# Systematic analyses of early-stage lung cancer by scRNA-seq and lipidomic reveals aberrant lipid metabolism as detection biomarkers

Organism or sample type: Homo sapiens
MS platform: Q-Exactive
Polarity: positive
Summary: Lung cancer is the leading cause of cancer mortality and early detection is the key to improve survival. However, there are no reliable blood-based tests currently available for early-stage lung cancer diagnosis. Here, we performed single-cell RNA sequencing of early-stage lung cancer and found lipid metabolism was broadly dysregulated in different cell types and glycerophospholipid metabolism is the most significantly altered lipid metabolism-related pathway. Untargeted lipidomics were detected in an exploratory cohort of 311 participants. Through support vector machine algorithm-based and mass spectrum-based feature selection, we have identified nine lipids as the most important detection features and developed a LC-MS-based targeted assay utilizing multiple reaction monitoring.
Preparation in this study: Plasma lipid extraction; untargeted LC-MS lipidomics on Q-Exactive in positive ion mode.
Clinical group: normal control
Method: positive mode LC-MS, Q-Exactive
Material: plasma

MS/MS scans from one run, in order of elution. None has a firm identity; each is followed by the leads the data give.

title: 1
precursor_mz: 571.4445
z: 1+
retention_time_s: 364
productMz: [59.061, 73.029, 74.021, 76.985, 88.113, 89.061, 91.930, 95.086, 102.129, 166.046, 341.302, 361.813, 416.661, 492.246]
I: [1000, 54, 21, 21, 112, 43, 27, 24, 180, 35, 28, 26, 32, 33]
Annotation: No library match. No confident formula. Low-mass fragments fit 102.129 C6H16N+, 88.113 C5H14N+, 73.029 C3H5O2+, 59.061 C2H7N2+.

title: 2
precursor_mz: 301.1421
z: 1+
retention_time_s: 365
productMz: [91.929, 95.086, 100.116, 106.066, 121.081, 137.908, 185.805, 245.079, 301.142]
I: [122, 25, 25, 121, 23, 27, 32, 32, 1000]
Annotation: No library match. No confident formula. Low-mass fragments fit 106.066 C7H8N+, 95.086 C7H11+.

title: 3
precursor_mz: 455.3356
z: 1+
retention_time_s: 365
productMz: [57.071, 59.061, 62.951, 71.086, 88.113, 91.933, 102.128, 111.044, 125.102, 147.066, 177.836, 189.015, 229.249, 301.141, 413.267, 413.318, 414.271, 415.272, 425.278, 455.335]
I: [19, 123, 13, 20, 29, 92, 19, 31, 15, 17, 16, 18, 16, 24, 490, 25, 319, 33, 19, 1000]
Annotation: Best ion formula, uncertain: C24H48NaO6+. Another ion of the same compound would help confirm this.

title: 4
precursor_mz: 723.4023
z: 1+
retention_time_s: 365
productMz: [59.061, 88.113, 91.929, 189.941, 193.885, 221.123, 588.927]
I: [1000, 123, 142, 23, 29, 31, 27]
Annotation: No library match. No confident formula. Low-mass fragments fit 88.113 C5H14N+, 59.061 C2H7N2+.

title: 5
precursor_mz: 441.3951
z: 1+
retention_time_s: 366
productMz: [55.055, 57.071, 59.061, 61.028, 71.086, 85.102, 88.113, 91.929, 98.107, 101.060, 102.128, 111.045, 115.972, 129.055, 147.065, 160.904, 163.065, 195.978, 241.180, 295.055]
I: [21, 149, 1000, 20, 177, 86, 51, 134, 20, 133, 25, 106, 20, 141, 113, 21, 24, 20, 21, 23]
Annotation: Ion C27H53O4+, likely [M+H]+ of C27H52O4; structure open. Much of the strong signal is not assigned to this ion.

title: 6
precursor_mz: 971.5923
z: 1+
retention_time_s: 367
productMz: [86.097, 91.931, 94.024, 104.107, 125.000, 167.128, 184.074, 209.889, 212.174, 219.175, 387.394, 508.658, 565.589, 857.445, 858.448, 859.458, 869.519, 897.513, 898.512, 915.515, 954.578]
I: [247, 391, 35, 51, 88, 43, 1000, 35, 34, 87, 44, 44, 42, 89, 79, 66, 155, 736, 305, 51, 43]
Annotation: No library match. No confident formula. Low-mass fragments fit 104.107 C5H14NO+, 86.097 C5H12N+.

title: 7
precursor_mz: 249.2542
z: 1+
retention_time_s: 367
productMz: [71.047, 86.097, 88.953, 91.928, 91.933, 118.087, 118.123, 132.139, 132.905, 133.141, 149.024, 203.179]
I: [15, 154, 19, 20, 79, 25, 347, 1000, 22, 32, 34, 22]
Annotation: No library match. No confident formula. Low-mass fragments fit 132.139 C7H18NO+, 118.123 C6H16NO+.

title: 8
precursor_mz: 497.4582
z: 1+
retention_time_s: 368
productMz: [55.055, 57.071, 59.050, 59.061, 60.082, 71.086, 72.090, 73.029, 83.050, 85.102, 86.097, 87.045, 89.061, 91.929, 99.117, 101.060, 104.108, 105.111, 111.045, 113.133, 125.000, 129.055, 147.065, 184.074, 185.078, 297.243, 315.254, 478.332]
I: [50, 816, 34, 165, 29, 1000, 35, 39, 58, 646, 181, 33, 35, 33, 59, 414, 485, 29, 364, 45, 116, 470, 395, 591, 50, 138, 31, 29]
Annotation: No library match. No confident formula. Low-mass fragments fit 104.108 C5H14NO+, 99.117 C7H15+, 86.097 C5H12N+, 85.102 C6H13+, 71.086 C5H11+, 59.061 C2H7N2+, 57.071 C4H9+, 55.055 C4H7+. Possible markers: 104.108 (choline).

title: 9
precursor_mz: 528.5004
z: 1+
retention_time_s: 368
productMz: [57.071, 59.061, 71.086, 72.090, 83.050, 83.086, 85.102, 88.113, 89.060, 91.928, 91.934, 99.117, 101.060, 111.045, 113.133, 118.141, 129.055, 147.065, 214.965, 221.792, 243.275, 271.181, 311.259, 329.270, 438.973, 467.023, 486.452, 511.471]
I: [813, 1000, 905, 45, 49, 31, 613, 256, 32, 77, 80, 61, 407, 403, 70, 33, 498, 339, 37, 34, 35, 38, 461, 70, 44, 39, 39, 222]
ion: ["C4H9+", null, "C5H11+", null, "C5H7O+", null, "C6H13+", null, null, null, null, "C7H15+", "C5H9O2+", "C6H7O2+", "C8H17+", null, "C6H9O3+", "C6H11O4+", null, null, null, null, null, "C19H37O4+", null, null, null, null]
Annotation: Composition C32H66NO4+; not identified further. (p = 0.95)

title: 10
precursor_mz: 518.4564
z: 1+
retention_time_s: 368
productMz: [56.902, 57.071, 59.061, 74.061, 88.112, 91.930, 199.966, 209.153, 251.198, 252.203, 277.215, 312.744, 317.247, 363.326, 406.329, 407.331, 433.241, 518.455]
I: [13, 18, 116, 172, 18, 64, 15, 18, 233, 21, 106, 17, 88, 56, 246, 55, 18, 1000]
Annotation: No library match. No confident formula. Low-mass fragments fit 88.112 C5H14N+, 74.061 C3H8NO+, 59.061 C2H7N2+, 57.071 C4H9+.

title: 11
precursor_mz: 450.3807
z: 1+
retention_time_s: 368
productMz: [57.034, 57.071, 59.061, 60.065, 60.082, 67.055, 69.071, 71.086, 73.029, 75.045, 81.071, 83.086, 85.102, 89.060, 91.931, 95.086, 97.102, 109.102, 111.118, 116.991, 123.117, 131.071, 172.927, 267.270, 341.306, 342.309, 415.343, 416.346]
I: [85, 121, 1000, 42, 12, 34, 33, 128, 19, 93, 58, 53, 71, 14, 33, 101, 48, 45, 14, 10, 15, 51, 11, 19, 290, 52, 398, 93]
ion: ["C3H5O+", "C4H9+", null, null, null, null, null, "C5H11+", null, "C3H7O2+", "C6H9+", "C6H11+", "C6H13+", null, null, "C7H11+", "C7H13+", "C8H13+", null, null, null, "C6H11O3+", null, null, "C21H41O3+", null, "C24H47O5+ loss of H2O + NH3", null]
Annotation: Best ion formula, uncertain: C24H52NO6+. (p = 0.74).
Structure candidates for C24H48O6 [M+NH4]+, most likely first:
- 3-(2,3-Dihydroxypropoxy)-2-hydroxypropyl stearate, CCCCCCCCCCCCCCCCCC(=O)OCC(O)COCC(O)CO: 0.33
- CCCCCCCCCCCCCCCCCC(=O)OC(CO)COCC(O)CO: 0.04
- CC(C)CCCCCCCCCCCCCCC(=O)OCC(O)COCC(O)CO: 0.03
- other: 0.60

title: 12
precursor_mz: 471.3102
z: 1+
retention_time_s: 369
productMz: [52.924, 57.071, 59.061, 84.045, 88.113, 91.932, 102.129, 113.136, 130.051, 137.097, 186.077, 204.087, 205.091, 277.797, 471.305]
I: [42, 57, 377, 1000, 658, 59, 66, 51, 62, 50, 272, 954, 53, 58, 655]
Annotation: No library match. No confident formula. Low-mass fragments fit 130.051 C5H8NO3+, 102.129 C6H16N+, 88.113 C5H14N+, 84.045 C4H6NO+, 59.061 C2H7N2+, 57.071 C4H9+. Possible markers: 84.045 (glutamate or glutamine fragment).

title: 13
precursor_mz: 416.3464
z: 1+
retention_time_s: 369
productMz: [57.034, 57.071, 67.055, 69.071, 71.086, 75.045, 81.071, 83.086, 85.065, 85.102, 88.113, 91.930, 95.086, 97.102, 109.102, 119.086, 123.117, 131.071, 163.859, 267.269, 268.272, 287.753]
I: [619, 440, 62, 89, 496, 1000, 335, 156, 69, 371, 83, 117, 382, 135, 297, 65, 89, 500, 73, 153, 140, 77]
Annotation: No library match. No confident formula. Low-mass fragments fit 123.117 C9H15+, 119.086 C9H11+, 109.102 C8H13+, 97.102 C7H13+, 95.086 C7H11+, 88.113 C5H14N+, 85.102 C6H13+, 83.086 C6H11+, 81.071 C6H9+, 75.045 C3H7O2+, 71.086 C5H11+, 69.071 C5H9+, 67.055 C5H7+, 57.071 C4H9+, 57.034 C3H5O+.

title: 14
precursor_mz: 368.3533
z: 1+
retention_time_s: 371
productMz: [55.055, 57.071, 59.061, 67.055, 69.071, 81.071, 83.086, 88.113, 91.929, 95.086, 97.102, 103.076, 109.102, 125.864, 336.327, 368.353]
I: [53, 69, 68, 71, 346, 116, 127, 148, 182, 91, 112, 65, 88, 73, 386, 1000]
ion: ["C4H7+", "C4H9+", null, "C5H7+", "C5H9+", "C6H9+", "C6H11+", "C5H14N+", null, "C7H11+", "C7H13+", "C5H11O2+", "C8H13+", null, "C22H42NO+ loss of CH4O", "C23H46NO2+ (precursor)"]
Annotation: Ion C23H46NO2+, likely [M+H]+ of C23H45NO2; structure open. This scan alone may not settle the call. (p = 0.87)

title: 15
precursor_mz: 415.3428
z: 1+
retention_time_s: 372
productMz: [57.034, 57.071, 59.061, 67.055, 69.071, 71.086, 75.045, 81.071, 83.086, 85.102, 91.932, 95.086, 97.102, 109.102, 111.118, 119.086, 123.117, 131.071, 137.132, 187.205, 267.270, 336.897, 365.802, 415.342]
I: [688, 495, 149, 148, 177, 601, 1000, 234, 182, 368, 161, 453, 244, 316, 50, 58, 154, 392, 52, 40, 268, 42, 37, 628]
ion: ["C3H5O+", "C4H9+", null, "C5H7+", "C5H9+", "C5H11+", "C3H7O2+", "C6H9+", "C6H11+", "C6H13+", null, "C7H11+", "C7H13+", "C8H13+", "C8H15+", "C9H11+", "C9H15+", "C6H11O3+", "C10H17+", "C12H27O+", "C18H35O+", null, null, "C24H47O5+ (precursor)"]
Annotation: Ion C24H47O5+, likely [M+H]+ of C24H46O5; structure open. (p = 0.81).
Structure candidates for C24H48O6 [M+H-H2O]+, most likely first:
- 3-(2,3-Dihydroxypropoxy)-2-hydroxypropyl stearate, CCCCCCCCCCCCCCCCCC(=O)OCC(O)COCC(O)CO: 0.11
- [2-(2,3-dihydroxypropoxy)-3-hydroxypropyl] octadecanoate, CCCCCCCCCCCCCCCCCC(=O)OCC(CO)OCC(O)CO: 0.03
- other: 0.86

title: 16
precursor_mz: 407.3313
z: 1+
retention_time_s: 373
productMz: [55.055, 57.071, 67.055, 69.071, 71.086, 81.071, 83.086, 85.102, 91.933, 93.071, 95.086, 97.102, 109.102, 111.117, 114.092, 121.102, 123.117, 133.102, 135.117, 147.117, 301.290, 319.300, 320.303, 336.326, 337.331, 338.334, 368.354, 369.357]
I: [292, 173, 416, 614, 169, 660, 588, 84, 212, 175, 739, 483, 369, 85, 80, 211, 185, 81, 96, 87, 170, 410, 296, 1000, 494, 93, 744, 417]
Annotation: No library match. No confident formula. Low-mass fragments fit 147.117 C11H15+, 123.117 C9H15+, 121.102 C9H13+, 111.117 C8H15+, 109.102 C8H13+, 97.102 C7H13+, 95.086 C7H11+, 93.071 C7H9+, 85.102 C6H13+, 83.086 C6H11+, 81.071 C6H9+, 71.086 C5H11+, 69.071 C5H9+, 67.055 C5H7+, 57.071 C4H9+, 55.055 C4H7+.

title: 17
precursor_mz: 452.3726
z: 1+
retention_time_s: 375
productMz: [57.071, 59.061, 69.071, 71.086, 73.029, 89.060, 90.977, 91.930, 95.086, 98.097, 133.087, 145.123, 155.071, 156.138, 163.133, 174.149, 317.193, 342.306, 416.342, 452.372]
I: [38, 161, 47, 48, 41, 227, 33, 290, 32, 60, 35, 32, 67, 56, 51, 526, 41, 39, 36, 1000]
ion: ["C4H9+", null, "C5H9+", "C5H11+", "C3H5O2+", null, null, null, "C7H11+", "C6H12N+", null, "C8H17O2+", "C8H11O3+", "C9H18NO+", "C8H19O3+", "C9H20NO2+", null, null, null, "C25H51NNaO4+ (precursor)"]
Annotation: Ion C25H51NNaO4+, likely [M+Na]+ of C25H51NO4; structure open. Another ion of the same compound would help confirm this. (p = 0.88)

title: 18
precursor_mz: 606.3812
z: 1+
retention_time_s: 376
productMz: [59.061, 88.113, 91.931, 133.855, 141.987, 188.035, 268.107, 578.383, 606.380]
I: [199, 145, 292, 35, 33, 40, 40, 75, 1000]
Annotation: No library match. No confident formula. Low-mass fragments fit 88.113 C5H14N+, 59.061 C2H7N2+.

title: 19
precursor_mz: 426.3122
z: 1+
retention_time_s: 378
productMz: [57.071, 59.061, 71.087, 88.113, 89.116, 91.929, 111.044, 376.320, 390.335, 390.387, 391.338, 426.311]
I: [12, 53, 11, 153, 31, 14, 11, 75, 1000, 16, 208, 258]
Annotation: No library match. No confident formula. Low-mass fragments fit 88.113 C5H14N+, 59.061 C2H7N2+.
